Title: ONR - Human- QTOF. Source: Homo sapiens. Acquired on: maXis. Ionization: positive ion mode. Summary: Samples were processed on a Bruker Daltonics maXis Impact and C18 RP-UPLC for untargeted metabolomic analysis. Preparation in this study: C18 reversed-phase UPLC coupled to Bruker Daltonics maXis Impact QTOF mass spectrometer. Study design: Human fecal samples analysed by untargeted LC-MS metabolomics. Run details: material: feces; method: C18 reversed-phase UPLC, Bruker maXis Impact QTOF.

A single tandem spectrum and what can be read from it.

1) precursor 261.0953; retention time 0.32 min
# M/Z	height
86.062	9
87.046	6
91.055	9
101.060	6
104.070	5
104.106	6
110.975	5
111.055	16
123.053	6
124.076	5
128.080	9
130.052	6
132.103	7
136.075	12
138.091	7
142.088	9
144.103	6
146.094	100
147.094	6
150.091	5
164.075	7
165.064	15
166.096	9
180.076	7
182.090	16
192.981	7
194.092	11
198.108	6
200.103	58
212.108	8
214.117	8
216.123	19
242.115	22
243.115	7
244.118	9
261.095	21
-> Fragments with one fitting formula: 111.055 C5H7N2O+, 101.060 C5H9O2+, 91.055 C7H7+.
